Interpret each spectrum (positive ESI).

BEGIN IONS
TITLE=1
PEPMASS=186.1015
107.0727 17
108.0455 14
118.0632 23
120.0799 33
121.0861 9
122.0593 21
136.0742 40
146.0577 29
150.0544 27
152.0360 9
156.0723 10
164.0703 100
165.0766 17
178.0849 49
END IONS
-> No confident formula. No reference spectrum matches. Eluted at 5.1 min.

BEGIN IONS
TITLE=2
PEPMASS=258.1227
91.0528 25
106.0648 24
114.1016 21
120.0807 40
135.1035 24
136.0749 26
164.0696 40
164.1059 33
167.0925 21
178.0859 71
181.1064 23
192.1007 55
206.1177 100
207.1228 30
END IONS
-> Fragments with one fitting formula: 120.0807 C8H10N+, 106.0648 C7H8N+. Candidate ion formulas, none certain: C14H16N3O2+ 0.10. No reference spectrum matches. Eluted at 3.3 min.

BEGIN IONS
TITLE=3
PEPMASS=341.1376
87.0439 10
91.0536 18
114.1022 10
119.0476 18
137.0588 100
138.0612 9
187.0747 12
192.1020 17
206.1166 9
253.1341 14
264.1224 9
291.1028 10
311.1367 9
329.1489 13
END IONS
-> Fragments with one fitting formula: 91.0536 C7H7+, 87.0439 C4H7O2+. No confident formula. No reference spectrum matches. Eluted at 3.4 min.

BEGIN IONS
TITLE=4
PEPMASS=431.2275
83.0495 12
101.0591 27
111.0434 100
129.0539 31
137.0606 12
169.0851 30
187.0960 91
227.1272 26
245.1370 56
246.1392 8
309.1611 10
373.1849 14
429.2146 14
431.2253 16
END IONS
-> Ion C21H35O9+, likely [M+H]+ of C21H34O9; structure open. Confidence 0.83. Eluted at 5.1 min.
Assigned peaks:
  83.0495 C5H7O+
  101.0591 C5H9O2+
  111.0434 C6H7O2+
  129.0539 C6H9O3+
  169.0851 C9H13O3+
  187.0960 C9H15O4+
  227.1272 C12H19O4+
  245.1370 C12H21O5+
  373.1849 C18H29O8+ (C3H6O lost)
  431.2253 C21H35O9+ precursor

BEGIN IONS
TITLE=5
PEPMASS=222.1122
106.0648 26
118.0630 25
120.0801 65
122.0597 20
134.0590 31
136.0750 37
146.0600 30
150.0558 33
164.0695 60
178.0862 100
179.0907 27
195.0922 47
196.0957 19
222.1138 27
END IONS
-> Ion C12H16NO3+, likely [M+H]+ of C12H15NO3; structure open. Confidence 0.84. Eluted at 3.9 min.
Assigned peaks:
  106.0648 C7H8N+
  120.0801 C8H10N+
  122.0597 C7H8NO+
  134.0590 C8H8NO+ (C4H8O2 lost)
  136.0750 C8H10NO+ (C4H6O2 lost)
  146.0600 C9H8NO+ (C3H8O2 lost)
  178.0862 C10H12NO2+ (C2H4O lost)

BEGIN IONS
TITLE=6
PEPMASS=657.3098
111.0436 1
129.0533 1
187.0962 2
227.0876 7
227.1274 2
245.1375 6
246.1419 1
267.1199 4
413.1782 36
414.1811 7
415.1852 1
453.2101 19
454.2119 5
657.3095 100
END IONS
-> Ion formula probably C30H50NaO14+. Confidence 0.51. Eluted at 5.9 min.
Assigned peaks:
  187.0962 C9H15O4+
  227.0876 C9H16NaO5+
  227.1274 C12H19O4+
  245.1375 C12H21O5+
  657.3095 C30H50NaO14+ precursor

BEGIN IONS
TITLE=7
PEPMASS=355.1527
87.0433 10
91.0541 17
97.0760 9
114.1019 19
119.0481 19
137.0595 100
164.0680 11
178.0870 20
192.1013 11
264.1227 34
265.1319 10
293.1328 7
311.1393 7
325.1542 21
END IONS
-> Fragments with one fitting formula: 97.0760 C5H9N2+, 91.0541 C7H7+, 87.0433 C4H7O2+. No confident formula. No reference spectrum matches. Eluted at 3.7 min.

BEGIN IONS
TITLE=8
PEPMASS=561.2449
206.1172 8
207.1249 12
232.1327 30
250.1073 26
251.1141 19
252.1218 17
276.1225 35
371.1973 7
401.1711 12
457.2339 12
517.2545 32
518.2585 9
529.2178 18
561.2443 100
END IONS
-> Neutral losses: CH4O to 529.2178, CO2 to 517.2545. No confident formula. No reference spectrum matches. Eluted at 3.9 min.

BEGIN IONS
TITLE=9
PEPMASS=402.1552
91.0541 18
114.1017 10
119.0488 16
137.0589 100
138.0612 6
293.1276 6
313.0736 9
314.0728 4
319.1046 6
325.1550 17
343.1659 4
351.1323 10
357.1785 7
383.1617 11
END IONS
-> Ion formula probably C21H24NO7+. Confidence 0.53. Eluted at 4.6 min.
Assigned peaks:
  91.0541 C7H7+
  119.0488 C8H7O+

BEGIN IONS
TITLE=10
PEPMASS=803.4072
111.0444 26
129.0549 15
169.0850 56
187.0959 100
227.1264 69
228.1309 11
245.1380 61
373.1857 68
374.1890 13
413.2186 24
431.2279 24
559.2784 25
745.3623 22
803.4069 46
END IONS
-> Fragments with one fitting formula: 129.0549 C6H9O3+, 111.0444 C6H7O2+. No confident formula. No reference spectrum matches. Eluted at 6.6 min.

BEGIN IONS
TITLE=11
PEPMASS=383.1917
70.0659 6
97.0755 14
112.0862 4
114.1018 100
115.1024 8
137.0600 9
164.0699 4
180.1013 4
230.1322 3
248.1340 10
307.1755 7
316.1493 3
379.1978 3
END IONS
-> Fragments with one fitting formula: 97.0755 C5H9N2+. No confident formula. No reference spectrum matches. Eluted at 3.0 min.

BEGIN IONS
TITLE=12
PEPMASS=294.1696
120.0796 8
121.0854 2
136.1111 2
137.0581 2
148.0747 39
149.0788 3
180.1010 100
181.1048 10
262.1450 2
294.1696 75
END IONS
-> Ion formula probably C16H24NO4+. Confidence 0.54. Eluted at 4.1 min.
Assigned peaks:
  120.0796 C8H10N+
  148.0747 C9H10NO+
  180.1010 C10H14NO2+
  294.1696 C16H24NO4+ precursor

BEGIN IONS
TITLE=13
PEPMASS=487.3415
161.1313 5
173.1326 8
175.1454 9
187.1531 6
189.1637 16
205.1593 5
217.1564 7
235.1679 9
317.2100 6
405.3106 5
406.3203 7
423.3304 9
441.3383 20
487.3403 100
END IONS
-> Ion formula C30H47O5+; adduct and structure open. Eluted at 6.3 min.

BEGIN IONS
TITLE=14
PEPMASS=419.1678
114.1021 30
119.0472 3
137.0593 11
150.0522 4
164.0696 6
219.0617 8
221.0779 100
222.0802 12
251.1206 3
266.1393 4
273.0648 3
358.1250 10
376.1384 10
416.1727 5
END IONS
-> Ion formula probably C20H28NaO8+. Confidence 0.73. Eluted at 3.3 min.
Assigned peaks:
  219.0617 C10H12NaO4+
  221.0779 C10H14NaO4+

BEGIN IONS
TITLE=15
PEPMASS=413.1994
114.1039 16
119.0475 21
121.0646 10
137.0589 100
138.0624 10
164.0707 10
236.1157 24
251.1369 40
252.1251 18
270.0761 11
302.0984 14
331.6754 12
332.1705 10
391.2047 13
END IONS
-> Fragments with one fitting formula: 121.0646 C8H9O+. No confident formula. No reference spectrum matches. Eluted at 4.2 min.

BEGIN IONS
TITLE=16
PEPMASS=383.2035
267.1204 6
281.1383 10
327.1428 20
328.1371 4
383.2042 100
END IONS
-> Ion formula C18H32NaO7+; adduct and structure open. This scan alone may not settle the call. Eluted at 7.5 min.

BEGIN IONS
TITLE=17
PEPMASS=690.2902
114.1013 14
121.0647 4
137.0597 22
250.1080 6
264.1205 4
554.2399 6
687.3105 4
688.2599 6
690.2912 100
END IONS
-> Ion formula probably C37H41N5NaO7+. Confidence 0.53. Eluted at 4.8 min.
Assigned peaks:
  114.1013 C5H12N3+
  121.0647 C8H9O+
  250.1080 C14H12N5+
  690.2912 C37H41N5NaO7+ precursor

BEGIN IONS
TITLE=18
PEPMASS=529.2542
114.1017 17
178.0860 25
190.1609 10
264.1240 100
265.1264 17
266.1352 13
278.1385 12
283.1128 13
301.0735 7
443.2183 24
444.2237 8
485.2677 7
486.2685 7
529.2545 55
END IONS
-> Ion formula probably C28H37N2O8+. This scan alone may not settle the call. Confidence 0.78. Eluted at 3.1 min.
Assigned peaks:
  178.0860 C10H12NO2+
  264.1240 C17H16N2O+•
  278.1385 C15H20NO4+
  283.1128 C9H19N2O8+
  443.2183 C24H31N2O6+ (C4H6O2 lost)
  529.2545 C28H37N2O8+ precursor

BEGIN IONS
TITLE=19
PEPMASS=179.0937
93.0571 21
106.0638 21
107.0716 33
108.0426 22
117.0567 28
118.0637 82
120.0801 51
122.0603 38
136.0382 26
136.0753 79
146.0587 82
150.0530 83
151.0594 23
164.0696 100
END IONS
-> Fragments with one fitting formula: 122.0603 C7H8NO+, 120.0801 C8H10N+. Candidate ion formulas, none certain: C8H11N4O+ 0.24. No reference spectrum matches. Eluted at 4.7 min.

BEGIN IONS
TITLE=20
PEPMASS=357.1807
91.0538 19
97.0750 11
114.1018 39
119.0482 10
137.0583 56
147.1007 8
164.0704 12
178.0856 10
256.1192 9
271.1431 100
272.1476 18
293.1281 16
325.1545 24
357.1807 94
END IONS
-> Fragments with one fitting formula: 97.0750 C5H9N2+, 91.0538 C7H7+. No confident formula. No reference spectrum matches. Eluted at 3.5 min.

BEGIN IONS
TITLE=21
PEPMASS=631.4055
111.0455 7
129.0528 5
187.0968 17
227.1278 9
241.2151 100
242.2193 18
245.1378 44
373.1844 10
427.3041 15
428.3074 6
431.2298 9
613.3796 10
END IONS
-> Ion C33H59O11+, likely [M+H]+ of C33H58O11; structure open. Another ion of the same compound would help confirm this. Confidence 0.84. Eluted at 8.8 min.
Assigned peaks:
  187.0968 C9H15O4+
  227.1278 C12H19O4+
  241.2151 C15H29O2+
  245.1378 C12H21O5+
  373.1844 C18H29O8+
  427.3041 C24H43O6+

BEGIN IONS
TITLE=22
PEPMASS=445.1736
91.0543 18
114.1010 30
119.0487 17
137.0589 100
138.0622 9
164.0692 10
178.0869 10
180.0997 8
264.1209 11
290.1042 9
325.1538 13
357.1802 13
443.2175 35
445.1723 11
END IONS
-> Fragments with one fitting formula: 114.1010 C5H12N3+, 91.0543 C7H7+. No confident formula. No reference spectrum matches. Eluted at 4.0 min.

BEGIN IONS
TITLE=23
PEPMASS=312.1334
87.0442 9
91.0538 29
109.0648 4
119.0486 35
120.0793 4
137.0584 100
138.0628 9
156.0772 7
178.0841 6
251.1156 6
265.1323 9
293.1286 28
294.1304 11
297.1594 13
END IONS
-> Fragments with one fitting formula: 91.0538 C7H7+, 87.0442 C4H7O2+. No confident formula. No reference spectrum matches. Eluted at 4.3 min.

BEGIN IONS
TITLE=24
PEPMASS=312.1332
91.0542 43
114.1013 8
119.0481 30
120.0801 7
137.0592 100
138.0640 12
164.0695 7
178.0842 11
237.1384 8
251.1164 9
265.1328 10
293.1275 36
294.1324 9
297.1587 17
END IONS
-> Fragments with one fitting formula: 120.0801 C8H10N+, 114.1013 C5H12N3+, 91.0542 C7H7+. No confident formula. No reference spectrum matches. Eluted at 4.3 min.

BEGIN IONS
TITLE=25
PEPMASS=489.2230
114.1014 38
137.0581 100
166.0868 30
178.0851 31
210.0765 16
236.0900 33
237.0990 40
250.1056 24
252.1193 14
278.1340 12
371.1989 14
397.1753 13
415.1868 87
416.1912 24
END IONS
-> Fragments with one fitting formula: 114.1014 C5H12N3+. No confident formula. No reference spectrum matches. Eluted at 4.4 min.

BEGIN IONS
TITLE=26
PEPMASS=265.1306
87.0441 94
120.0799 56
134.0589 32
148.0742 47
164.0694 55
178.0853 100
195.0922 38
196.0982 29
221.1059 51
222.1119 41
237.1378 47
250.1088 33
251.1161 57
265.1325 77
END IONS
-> Fragments with one fitting formula: 120.0799 C8H10N+, 87.0441 C4H7O2+. No confident formula. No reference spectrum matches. Eluted at 3.1 min.

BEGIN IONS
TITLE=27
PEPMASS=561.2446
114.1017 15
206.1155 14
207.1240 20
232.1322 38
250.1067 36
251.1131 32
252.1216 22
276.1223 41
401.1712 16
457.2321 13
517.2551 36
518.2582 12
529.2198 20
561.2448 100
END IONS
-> Fragments with one fitting formula: 114.1017 C5H12N3+. No confident formula. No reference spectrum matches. Eluted at 3.9 min.

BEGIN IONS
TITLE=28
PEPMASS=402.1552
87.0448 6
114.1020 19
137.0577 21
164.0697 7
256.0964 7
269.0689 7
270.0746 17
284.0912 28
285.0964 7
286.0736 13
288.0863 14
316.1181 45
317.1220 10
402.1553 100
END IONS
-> Neutral losses: C6H10O4 to 256.0964. No confident formula. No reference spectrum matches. Eluted at 3.6 min.

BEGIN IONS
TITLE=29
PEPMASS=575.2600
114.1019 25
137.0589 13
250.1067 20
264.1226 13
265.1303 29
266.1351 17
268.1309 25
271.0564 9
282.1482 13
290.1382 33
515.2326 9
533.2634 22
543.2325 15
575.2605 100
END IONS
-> Neutral losses: CH4O to 543.2325. No confident formula. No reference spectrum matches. Eluted at 4.0 min.

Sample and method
Source given for the study: food metagenome
Mass spectrometer: maXis
Study design: Food and beverage samples from Italy, including plants, insects, dairy and processed foods, were profiled by untargeted LC-MS/MS after ethanol-water extraction. The design is a survey of many food types, with no treatment groups.
Extract: ethanol-water (19:1)
Food source: plant
Method: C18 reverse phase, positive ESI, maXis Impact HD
Material: tomato cherry tomato sauce
Title: GFOP - Food - Italy - Italy plate2
